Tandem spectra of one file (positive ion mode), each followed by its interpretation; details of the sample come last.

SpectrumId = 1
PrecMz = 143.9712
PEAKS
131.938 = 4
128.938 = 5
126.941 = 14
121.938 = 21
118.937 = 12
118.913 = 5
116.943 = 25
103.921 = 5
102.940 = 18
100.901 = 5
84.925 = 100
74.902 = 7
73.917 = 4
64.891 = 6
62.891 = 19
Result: Likely inorganic or metal-containing ion. Confidence 0.80. Eluted at 739 s.

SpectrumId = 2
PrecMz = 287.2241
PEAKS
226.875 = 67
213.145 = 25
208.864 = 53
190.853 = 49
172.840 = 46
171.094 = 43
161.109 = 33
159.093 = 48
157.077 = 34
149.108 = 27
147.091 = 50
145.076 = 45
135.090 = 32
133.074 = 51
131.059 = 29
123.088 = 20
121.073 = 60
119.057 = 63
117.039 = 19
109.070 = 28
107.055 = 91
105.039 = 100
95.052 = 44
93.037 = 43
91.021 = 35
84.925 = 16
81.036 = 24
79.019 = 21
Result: By mass alone: 149.108 C9H13N2+, 145.076 C9H9N2+. No formula scored well. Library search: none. Eluted at 750 s.

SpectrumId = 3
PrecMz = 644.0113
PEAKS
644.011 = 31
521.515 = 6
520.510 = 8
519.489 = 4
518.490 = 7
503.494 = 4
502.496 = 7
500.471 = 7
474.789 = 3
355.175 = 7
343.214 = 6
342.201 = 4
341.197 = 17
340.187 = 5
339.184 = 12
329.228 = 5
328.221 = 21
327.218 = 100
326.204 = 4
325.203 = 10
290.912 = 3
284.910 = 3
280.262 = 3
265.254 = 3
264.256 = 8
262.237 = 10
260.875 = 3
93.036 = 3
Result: Likely inorganic or metal-containing ion. This scan alone may not settle the call. Confidence 0.78. Eluted at 746 s.

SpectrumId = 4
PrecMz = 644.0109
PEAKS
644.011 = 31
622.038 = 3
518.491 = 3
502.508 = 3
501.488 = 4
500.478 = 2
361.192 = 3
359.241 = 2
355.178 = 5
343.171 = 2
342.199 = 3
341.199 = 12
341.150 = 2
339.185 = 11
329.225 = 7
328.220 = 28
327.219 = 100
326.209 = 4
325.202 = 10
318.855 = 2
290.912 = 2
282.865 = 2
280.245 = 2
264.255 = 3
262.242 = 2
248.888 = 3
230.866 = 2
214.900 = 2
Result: Likely inorganic or metal-containing ion. This scan alone may not settle the call. Confidence 0.78. Eluted at 749 s.

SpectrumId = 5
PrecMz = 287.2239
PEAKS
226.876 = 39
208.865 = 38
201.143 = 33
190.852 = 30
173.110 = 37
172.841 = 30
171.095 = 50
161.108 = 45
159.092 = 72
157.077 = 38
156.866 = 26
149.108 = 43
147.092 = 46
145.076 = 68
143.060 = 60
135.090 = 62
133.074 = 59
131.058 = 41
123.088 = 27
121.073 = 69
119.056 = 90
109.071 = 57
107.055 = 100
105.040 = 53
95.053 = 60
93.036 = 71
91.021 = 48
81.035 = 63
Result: By mass alone: 149.108 C9H13N2+, 145.076 C9H9N2+, 143.060 C9H7N2+. No formula scored well. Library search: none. Eluted at 745 s.

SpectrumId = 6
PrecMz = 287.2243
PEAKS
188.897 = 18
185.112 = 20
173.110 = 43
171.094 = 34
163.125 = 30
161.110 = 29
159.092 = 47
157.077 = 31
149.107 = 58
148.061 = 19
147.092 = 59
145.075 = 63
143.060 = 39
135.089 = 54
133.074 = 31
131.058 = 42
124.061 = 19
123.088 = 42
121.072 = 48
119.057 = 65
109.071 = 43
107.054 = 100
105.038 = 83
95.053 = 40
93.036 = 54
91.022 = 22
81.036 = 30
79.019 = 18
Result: By mass alone: 149.107 C9H13N2+, 143.060 C9H7N2+. No formula scored well. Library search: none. Eluted at 740 s.

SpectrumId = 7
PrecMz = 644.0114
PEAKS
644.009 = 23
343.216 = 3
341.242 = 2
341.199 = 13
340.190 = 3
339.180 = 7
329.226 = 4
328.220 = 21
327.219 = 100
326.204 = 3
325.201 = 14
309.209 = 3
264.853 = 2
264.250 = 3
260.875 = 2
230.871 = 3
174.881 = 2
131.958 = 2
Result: Likely inorganic or metal-containing ion. This scan alone may not settle the call. Confidence 0.77. Eluted at 750 s.

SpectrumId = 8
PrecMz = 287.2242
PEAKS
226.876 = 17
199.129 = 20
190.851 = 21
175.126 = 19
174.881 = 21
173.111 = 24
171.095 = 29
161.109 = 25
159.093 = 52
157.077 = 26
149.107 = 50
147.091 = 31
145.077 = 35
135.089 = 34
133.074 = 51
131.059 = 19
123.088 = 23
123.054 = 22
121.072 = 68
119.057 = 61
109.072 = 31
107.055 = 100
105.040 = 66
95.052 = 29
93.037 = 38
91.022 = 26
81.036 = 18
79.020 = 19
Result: By mass alone: 145.077 C9H9N2+. No formula scored well. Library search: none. Eluted at 743 s.

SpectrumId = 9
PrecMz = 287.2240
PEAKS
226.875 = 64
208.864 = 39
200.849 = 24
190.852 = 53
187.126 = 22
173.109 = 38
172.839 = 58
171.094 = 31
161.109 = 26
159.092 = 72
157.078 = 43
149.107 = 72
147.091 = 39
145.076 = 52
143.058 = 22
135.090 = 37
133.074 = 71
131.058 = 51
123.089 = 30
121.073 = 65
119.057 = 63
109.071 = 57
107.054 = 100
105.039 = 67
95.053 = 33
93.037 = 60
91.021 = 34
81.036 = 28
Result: By mass alone: 149.107 C9H13N2+, 145.076 C9H9N2+. No formula scored well. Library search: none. Eluted at 751 s.

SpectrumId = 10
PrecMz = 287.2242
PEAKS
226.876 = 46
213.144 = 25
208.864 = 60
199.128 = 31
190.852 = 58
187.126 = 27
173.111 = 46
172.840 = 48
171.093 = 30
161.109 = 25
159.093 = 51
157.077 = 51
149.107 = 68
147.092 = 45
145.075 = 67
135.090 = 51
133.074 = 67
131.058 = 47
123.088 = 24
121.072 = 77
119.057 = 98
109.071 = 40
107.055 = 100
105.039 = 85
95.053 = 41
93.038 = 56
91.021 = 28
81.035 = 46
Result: By mass alone: 149.107 C9H13N2+. No formula scored well. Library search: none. Eluted at 748 s.

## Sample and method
Species: Sarcophyton trocheliophorum
Acquired on: maXis
Preparation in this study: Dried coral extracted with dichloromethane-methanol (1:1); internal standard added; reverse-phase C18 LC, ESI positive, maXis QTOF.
Run details: method: C18 reverse phase, ESI positive, maXis; latitude and longitude as deposited: 7.54 N, 134.47 E; material: soft coral tissue, dried; extract: dichloromethane-methanol (1:1)
Study: Sarcophyton coral samples from Palau
